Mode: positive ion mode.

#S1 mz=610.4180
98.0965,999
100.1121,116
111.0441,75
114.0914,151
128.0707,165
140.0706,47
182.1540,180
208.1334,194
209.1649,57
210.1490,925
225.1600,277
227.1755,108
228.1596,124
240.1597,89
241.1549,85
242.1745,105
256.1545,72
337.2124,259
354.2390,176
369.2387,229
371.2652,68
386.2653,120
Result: Ion formula probably C31H56N5O7+. Estimated probability 0.60. RT = 5.6 min.
Fragment ions: m/z 98.0965 C6H12N+; m/z 100.1121 C6H14N+; m/z 111.0441 C6H7O2+; m/z 114.0914 C6H12NO+; m/z 140.0706 C7H10NO2+; m/z 182.1540 C11H20NO+; m/z 208.1334 C12H18NO2+; m/z 209.1649 C12H21N2O+; m/z 210.1490 C12H20NO2+; m/z 225.1600 C12H21N2O2+; m/z 227.1755 C12H23N2O2+; m/z 228.1596 C12H22NO3+; m/z 240.1597 C13H22NO3+; m/z 241.1549 C12H21N2O3+; m/z 242.1745 C13H24NO3+; m/z 256.1545 C13H22NO4+; m/z 337.2124 C18H29N2O4+; m/z 354.2390 C18H32N3O4+; m/z 369.2387 C19H33N2O5+; m/z 371.2652 C18H35N4O4+; m/z 386.2653 C19H36N3O5+

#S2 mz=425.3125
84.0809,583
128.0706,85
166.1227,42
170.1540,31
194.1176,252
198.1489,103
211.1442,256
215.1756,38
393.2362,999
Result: Fragments with one fitting formula: 84.0809 C5H10N+. Possible markers: 84.0809 (lysine or pipecolate immonium). RT = 5.6 min

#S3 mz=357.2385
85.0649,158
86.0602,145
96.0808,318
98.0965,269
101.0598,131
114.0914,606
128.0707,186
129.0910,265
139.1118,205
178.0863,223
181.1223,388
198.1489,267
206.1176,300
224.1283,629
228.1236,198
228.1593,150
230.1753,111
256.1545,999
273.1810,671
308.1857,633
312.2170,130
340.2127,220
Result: Ion C18H33N2O5+, likely [M+H]+ of C18H32N2O5; structure open. A better scan would help confirm this. Estimated probability 0.73. RT = 5.7 min.
Chance of each structure for C18H32N2O5 [M+H]+: 14% O=CCCCCCNC(=O)CCCCC(=O)NCCCCCC(=O)O (in silico); 86% other
Fragment ions: m/z 85.0649 C5H9O+; m/z 86.0602 C4H8NO+; m/z 96.0808 C6H10N+; m/z 98.0965 C6H12N+; m/z 101.0598 C5H9O2+; m/z 114.0914 C6H12NO+; m/z 129.0910 C7H13O2+; m/z 139.1118 C9H15O+; m/z 178.0863 C10H12NO2+; m/z 181.1223 C11H17O2+; m/z 198.1489 C11H20NO2+; m/z 224.1283 C12H18NO3+; m/z 228.1236 C11H18NO4+; m/z 228.1593 C12H22NO3+; m/z 230.1753 C12H24NO3+; m/z 256.1545 C13H22NO4+; m/z 273.1810 C13H25N2O4+; m/z 308.1857 C17H26NO4+; m/z 312.2170 C17H30NO4+; m/z 340.2127 C18H30NO5+

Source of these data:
Source given for the study: environmental samples
Acquired on: Q Exactive
Study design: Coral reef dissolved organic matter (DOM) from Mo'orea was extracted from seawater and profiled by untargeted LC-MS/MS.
Setting: coral reef, Mo'orea
Material: seawater DOM (PPL extract)
Method: Q Exactive LC-MS/MS, PPL extract
Title: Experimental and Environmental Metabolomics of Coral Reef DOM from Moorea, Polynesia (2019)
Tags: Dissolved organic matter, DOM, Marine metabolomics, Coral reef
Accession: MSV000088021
